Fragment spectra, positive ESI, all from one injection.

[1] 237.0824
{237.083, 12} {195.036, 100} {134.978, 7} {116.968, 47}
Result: Likely calcium adduct ion: CaC8H21O3S+. Estimated probability 0.93. Eluted at 1680 s.

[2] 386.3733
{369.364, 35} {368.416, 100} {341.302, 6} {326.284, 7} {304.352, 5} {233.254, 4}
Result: Ion formula C22H48N3O2+; adduct and structure open. This scan alone may not settle the call. Eluted at 1685 s.

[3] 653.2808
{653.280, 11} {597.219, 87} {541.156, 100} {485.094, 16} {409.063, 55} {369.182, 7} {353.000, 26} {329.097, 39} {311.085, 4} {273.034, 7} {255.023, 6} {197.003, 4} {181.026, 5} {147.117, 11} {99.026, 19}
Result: Losses from the precursor: C4H8 to 597.219. Fragments with one fitting formula: 147.117 C11H15+. Eluted at 1694 s.

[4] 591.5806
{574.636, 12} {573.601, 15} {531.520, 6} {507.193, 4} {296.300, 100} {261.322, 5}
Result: Best ion formula, uncertain: C38H75N2O2+. This scan alone may not settle the call. Some main peaks are unassigned, so the spectrum may be mixed. Eluted at 1702 s.

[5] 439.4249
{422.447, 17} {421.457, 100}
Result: Ion formula C27H55N2O2+; adduct and structure open. This scan alone may not settle the call. Some main peaks are unassigned, so the spectrum may be mixed. Eluted at 1720 s.

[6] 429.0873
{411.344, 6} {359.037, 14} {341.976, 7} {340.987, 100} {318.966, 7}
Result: Likely siloxane background ion. This scan alone may not settle the call. Estimated probability 0.93. Eluted at 1726 s.

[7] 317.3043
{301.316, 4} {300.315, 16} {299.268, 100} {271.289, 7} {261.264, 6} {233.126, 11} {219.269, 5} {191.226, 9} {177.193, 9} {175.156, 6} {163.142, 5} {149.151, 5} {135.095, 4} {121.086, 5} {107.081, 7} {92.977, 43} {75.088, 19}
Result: Best ion formula, uncertain: C19H41O3+. Some main peaks are unassigned, so the spectrum may be mixed. Eluted at 1728 s.

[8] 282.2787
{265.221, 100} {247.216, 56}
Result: Ion formula C18H36NO+; adduct and structure open. This scan alone may not settle the call. Some main peaks are unassigned, so the spectrum may be mixed. Eluted at 1733 s.

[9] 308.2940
{308.294, 100}(C20H38NO+ (precursor)) {291.268, 38}(C20H35O+ (NH3 lost)) {290.172, 2} {273.257, 31}(C20H33+ (H2O + NH3 lost)) {249.257, 2}(C18H33+ (C2H5NO lost)) {207.210, 4}(C15H27+) {198.185, 2}(C12H24NO+) {193.196, 3}(C14H25+) {191.178, 2}(C14H23+) {189.164, 2} {179.179, 2}(C13H23+) {177.163, 3}(C13H21+) {175.148, 3} {170.154, 2}(C10H20NO+) {163.148, 3}(C12H19+) {161.132, 4}(C12H17+) {156.138, 2}(C9H18NO+) {149.132, 3}(C11H17+) {147.117, 4}(C11H15+) {142.123, 3}(C8H16NO+) {137.132, 3}(C10H17+) {135.117, 2}(C10H15+) {133.101, 3}(C10H13+) {128.107, 3}(C7H14NO+) {123.116, 5}(C9H15+) {121.101, 3}(C9H13+) {114.091, 4}(C6H12NO+) {111.117, 3}(C8H15+) {109.101, 7}(C8H13+) {107.085, 2}(C8H11+) {97.101, 4}(C7H13+) {95.085, 7}(C7H11+)
Result: Likely the lipid FA 20:2 amide (C20H37NO, [M+H]+). Estimated probability 0.88. Eluted at 1738 s.

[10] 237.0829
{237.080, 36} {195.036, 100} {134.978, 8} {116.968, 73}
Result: Likely calcium adduct ion: CaC8H21O3S+. Estimated probability 0.93. Eluted at 1742 s.

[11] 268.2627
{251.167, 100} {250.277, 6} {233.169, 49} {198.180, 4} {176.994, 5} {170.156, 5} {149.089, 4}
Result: Ion formula C17H34NO+; adduct and structure open. This scan alone may not settle the call. Some main peaks are unassigned, so the spectrum may be mixed. Eluted at 1773 s.

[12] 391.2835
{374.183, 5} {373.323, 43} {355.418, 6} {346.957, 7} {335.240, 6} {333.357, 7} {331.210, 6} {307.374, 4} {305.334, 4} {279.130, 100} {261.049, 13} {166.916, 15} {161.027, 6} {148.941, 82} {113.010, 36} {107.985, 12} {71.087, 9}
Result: Best ion formula, uncertain: C24H39O4+. Some main peaks are unassigned, so the spectrum may be mixed. Eluted at 1784 s.

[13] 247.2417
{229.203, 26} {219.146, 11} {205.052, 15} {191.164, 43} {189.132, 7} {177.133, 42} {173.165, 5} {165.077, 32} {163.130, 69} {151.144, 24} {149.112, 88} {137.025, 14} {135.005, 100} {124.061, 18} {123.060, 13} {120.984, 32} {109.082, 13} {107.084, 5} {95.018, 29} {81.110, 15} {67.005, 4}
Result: Ion formula C18H31+; adduct and structure open. This scan alone may not settle the call. Some main peaks are unassigned, so the spectrum may be mixed. Eluted at 1786 s.

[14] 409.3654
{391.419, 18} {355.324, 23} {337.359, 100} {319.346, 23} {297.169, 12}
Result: Ion formula C26H49O3+; adduct and structure open. This scan alone may not settle the call. Some main peaks are unassigned, so the spectrum may be mixed. Eluted at 1788 s.

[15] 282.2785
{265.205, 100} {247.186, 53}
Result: Best ion formula, uncertain: C18H36NO+. This scan alone may not settle the call. Some main peaks are unassigned, so the spectrum may be mixed. Eluted at 1800 s.

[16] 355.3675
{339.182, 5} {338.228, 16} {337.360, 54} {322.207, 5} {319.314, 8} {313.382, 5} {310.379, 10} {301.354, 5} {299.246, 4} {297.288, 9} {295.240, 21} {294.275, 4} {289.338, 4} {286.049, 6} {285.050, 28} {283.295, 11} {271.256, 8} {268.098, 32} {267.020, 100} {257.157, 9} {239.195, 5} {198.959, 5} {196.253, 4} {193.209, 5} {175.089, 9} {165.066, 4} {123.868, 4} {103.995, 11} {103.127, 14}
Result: Likely siloxane background ion. This scan alone may not settle the call. Estimated probability 0.93. Eluted at 1806 s.

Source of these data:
Organism or sample type: Homo sapiens
Acquired on: LTQ Orbitrap Velos
Preparation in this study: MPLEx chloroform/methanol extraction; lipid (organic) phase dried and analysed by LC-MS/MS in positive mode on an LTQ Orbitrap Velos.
Material: Calu-3 2B4 cells
Treatment: mock infection
Method: lipidomics, positive mode
Time: 18 hours
Project: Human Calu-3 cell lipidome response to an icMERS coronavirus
